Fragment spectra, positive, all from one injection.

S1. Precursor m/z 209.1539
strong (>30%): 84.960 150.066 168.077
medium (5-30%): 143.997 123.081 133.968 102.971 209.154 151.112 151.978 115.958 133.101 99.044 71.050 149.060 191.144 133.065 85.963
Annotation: Ion formula probably C13H21O2+. A better scan would help confirm this. Some main peaks are unassigned, so the spectrum may be mixed. RT = 3.2 min

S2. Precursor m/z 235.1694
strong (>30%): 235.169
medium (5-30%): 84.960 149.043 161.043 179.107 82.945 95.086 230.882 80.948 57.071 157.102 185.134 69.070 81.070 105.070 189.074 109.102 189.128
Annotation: Ion formula C15H23O2+; adduct and structure open. RT = 3.2 min

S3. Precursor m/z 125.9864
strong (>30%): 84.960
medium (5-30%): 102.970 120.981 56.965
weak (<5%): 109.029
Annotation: Likely calcium adduct ion: CaC3H4NO2+. (p = 0.65). RT = 3.2 min

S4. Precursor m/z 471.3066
strong (>30%): 471.308 [C24H43N2O7+ (precursor)] 89.060 371.217 [C18H31N2O6+] 59.050 [C3H7O+] 133.086 202.108 [C9H16NO4+] 123.117 [C9H15+]
medium (5-30%): 87.044 [C4H7O2+] 115.087 [C5H11N2O+] 162.076 [C6H12NO4+] 324.217 [C18H30NO4+] 73.029 [C3H5O2+] 81.070 [C6H9+] 80.948 177.112 216.124 [C10H18NO4+] 84.045 [C4H6NO+] 57.070 [C4H9+]
Annotation: Ion formula probably C24H43N2O7+. (p = 0.53). RT = 3.0 min

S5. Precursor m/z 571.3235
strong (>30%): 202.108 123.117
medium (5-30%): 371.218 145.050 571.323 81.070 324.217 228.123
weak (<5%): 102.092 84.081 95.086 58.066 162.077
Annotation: By mass alone: 123.117 C9H15+, 81.070 C6H9+. Ranked ion formulas (unconfirmed): C28H47N2O10+ (score 0.26, explains 93%). RT = 3.2 min

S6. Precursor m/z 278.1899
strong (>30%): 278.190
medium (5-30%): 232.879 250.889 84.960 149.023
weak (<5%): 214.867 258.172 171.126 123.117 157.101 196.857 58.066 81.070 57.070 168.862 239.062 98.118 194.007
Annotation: Ion formula probably C20H24N+. A better scan would help confirm this. RT = 3.0 min

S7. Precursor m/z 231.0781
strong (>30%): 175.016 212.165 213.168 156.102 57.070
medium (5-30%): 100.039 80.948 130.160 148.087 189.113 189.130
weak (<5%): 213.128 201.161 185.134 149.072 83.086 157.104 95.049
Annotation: Ion formula probably C10H16O4P+. A better scan would help confirm this. RT = 3.2 min

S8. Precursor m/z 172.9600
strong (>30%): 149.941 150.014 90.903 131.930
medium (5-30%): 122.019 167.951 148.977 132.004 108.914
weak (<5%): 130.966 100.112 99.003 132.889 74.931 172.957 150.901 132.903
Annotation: Reads as inorganic or metal-containing ion. (p = 0.80). RT = 3.1 min

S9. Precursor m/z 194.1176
strong (>30%): 194.118 [C11H16NO2+ (precursor)] 135.044 [C8H7O2+ (loss of C3H9N)]
medium (5-30%): 58.066 [C3H8N+]
weak (<5%): 138.055 [C7H8NO2+ (loss of C4H8)] 107.049 [C7H7O+ (loss of C4H9NO)] 133.065 [C9H9O+ (loss of C2H7NO)] 136.047 137.096 57.070 89.060
Annotation: Ion C11H16NO2+, likely [M]+ of C11H16NO2; structure open. (p = 0.87). RT = 3.0 min.
Possible structures for C11H16NO2 [M]+ (probability): (4-carboxyphenyl)methyl-trimethylazanium, C[N+](C)(C)Cc1ccc(C(=O)O)cc1 57%; (3-carboxyphenyl)methyl-trimethylazanium, C[N+](C)(C)Cc1cccc(C(=O)O)c1 6%; other 37%

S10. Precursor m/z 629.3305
strong (>30%): 260.113 [C11H18NO6+]
medium (5-30%): 123.117 [C9H15+] 203.055 [C8H11O6+] 629.327 [C30H49N2O12+ (precursor)] 102.092 [C5H12NO+] 81.070 [C6H9+] 89.060 [C4H9O2+] 84.081 [C5H10N+] 99.044 [C5H7O2+]
weak (<5%): 202.107 261.117 220.083 80.948 286.130 342.192
Annotation: Ion formula probably C30H49N2O12+. (p = 0.70). RT = 3.2 min

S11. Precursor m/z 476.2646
strong (>30%): 119.086 [C9H11+] 135.081 [C9H11O+]
medium (5-30%): 89.060 80.948 107.086 [C8H11+] 151.076 [C9H11O2+] 133.065 [C9H9O+] 115.087 133.086 129.054 [C6H9O3+]
weak (<5%): 431.204 147.811 59.050 [C3H7O+] 69.034 147.065 186.154 87.986 73.029
Annotation: Ion formula probably C26H38NO7+. (p = 0.61). RT = 3.1 min

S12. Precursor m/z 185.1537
strong (>30%): 84.960 123.117 [C9H15+ (loss of C2H6O2)] 69.070 [C5H9+] 83.086 [C6H11+] 109.101 [C8H13+ (loss of C3H8O2)] 149.133 [C11H17+ (loss of 2 H2O)]
medium (5-30%): 85.065 [C5H9O+] 167.143 [C11H19O+ (loss of H2O)] 107.086 [C8H11+ (loss of C3H10O2)] 143.997 102.970 61.029 [C2H5O2+] 121.102 [C9H13+ (loss of C2H8O2)] 95.086 [C7H11+ (loss of C4H10O2)] 81.070 [C6H9+] 127.112 [C8H15O+ (loss of C3H6O)] 97.065 [C6H9O+ (loss of C5H12O)] 111.080 [C7H11O+ (loss of C4H10O)]
Annotation: Ion C11H21O2+, likely [M+H]+ of C11H20O2; structure open. (p = 0.85). RT = 3.0 min

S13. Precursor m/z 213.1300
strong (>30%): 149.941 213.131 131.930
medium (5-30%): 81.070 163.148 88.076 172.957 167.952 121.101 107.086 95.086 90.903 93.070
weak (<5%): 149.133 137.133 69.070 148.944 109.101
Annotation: Ion formula C12H21OS+; adduct and structure open. A better scan would help confirm this. RT = 3.1 min

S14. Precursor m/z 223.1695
strong (>30%): 155.975 109.101 [C8H13+] 127.112 [C8H15O+ (loss of C6H8O)] 200.973 177.957 107.086 [C8H11+] 73.029 [C3H5O2+] 123.117 [C9H15+] 121.101 [C9H13+] 123.081 [C8H11O+] 156.983 187.148 [C14H19+ (loss of 2 H2O)] 205.160 [C14H21O+ (loss of H2O)] 223.169 [C14H23O2+ (precursor)] 147.117 [C11H15+ (loss of C3H8O2)]
medium (5-30%): 113.964 69.070 [C5H9+] 159.970
Annotation: Ion C14H23O2+, likely [M+H]+ of C14H22O2; structure open. (p = 0.80). RT = 3.1 min

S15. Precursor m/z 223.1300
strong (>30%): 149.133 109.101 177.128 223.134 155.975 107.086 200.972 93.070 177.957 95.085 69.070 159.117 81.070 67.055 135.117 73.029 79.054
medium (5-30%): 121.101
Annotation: By mass alone: 109.101 C8H13+, 95.085 C7H11+, 81.070 C6H9+, 73.029 C3H5O2+, 69.070 C5H9+, 67.055 C5H7+. RT = 3.1 min

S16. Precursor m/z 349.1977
strong (>30%): 349.197 [C18H30NaO5+ (precursor)] 173.118 [C9H17O3+]
medium (5-30%): 80.948 109.101 [C8H13+] 67.055 [C5H7+] 81.070 [C6H9+] 195.138 [C12H19O2+] 202.107 123.117 [C9H15+] 135.117 [C10H15+] 95.086 [C7H11+] 119.086 [C9H11+] 133.101 [C10H13+] 93.070 [C7H9+] 155.107 [C9H15O2+] 237.110 [C11H18NaO4+] 224.028 179.948
Annotation: Ion formula probably C18H30NaO5+. This ion alone may not settle the call. (p = 0.87). RT = 3.1 min

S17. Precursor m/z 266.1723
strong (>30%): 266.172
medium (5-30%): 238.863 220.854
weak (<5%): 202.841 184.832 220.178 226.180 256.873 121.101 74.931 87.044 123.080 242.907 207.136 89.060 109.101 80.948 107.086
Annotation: By mass alone: 109.101 C8H13+, 89.060 C4H9O2+, 87.044 C4H7O2+. RT = 3.0 min

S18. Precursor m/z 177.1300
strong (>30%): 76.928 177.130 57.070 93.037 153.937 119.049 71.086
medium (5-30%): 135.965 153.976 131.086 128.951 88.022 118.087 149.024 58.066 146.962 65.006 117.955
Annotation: Ion C9H21OS+, likely [M+H]+ of C9H20OS; structure open. Some main peaks are unassigned, so the spectrum may be mixed. RT = 3.1 min

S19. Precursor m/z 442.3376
strong (>30%): 59.050 [C3H7O+] 117.091 [C6H13O2+] 133.065 [C9H9O+]
medium (5-30%): 87.044 [C4H7O2+] 175.133 [C9H19O3+] 89.060 [C4H9O2+ (*COC(C)CO)] 57.034 [C3H5O+] 101.060 [C5H9O2+] 133.086 [C6H13O3+]
weak (<5%): 115.075 149.059 233.175 425.310 80.948
Annotation: [M+NH4]+ of C21H44O8, probably PPG (7), CC(O)COC(C)COC(C)COC(C)COC(C)COC(C)COC(C)CO. Class: Organooxygen compounds. (p = 0.81). RT = 3.0 min.
Possible structures for C21H44O8 [M+NH4]+ (probability): PPG (7), CC(O)COC(C)COC(C)COC(C)COC(C)COC(C)COC(C)CO 81%; CC(O)COCC(C)OCC(C)OCC(C)OCC(C)OCC(C)OCC(C)O 3%; other 16%

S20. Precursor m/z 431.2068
strong (>30%): 119.086 [C9H11+] 117.070 [C9H9+] 135.081 [C9H11O+]
medium (5-30%): 133.065 [C9H9O+]
weak (<5%): 151.077 80.949 259.168 89.060 120.089 381.915 121.066 217.074
Annotation: Ion formula probably C24H31O7+. (p = 0.63). RT = 3.2 min

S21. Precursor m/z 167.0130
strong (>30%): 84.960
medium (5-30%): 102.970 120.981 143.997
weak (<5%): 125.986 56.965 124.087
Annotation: Reads as inorganic or metal-containing ion. (p = 0.80). RT = 3.1 min

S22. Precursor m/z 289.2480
strong (>30%): 226.180 [C13H24NO2+ (loss of C2H9NO)]
medium (5-30%): 80.948 228.232 [C14H30NO+ (loss of CH3NO2)] 242.907 227.184 180.175 [C12H22N+]
weak (<5%): 95.086 [C7H11+] 81.070 [C6H9+] 244.190 [C13H26NO3+ (loss of C2H7N)] 111.081 [C7H11O+] 109.101 [C8H13+] 121.101 83.086 214.912 229.122 88.076 84.960 124.112
Annotation: Ion C15H33N2O3+, likely [M+NH4]+ of C15H29NO3; structure open. (p = 0.79). RT = 3.0 min.
Possible structures for C15H29NO3 [M+NH4]+ (probability): CN(C)C(=O)CCCCCCCCCCCC(=O)O (in silico) 6%; CCNC(=O)CCCCCCCCCCCC(=O)O (in silico) 5%; N-Dodecanoyl-N-methylglycine, CCCCCCCCCCCC(=O)N(C)CC(=O)O 5%; Gly-C13:0, CCCCCCCCCCCCC(=O)NCC(=O)O 5%; other 79%

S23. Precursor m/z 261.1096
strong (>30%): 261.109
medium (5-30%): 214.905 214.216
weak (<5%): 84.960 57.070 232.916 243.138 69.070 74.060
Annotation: Ion formula probably C13H18NaO4+. A better scan would help confirm this. RT = 3.1 min

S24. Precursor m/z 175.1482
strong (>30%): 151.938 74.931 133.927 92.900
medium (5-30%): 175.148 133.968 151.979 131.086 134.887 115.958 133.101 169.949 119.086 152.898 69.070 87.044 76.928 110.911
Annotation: Ion formula C13H19+; adduct and structure open. A better scan would help confirm this. Some main peaks are unassigned, so the spectrum may be mixed. RT = 3.2 min

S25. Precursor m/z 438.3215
strong (>30%): 438.322 [C25H44NO5+ (precursor)] 338.232 [C19H32NO4+]
medium (5-30%): 298.201 [C16H28NO4+] 339.237 195.138 [C12H19O2+]
weak (<5%): 85.065 [C5H9O+] 89.060 123.117
Annotation: Ion formula probably C25H44NO5+. A better scan would help confirm this. (p = 0.78). RT = 3.0 min

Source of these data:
Source given for the study: environmental samples
Mass spectrometer: Q Exactive
Preparation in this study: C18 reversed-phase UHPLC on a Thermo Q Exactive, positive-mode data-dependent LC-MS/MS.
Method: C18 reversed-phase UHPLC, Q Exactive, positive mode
Study: EMP 500 Metabolomics
MassIVE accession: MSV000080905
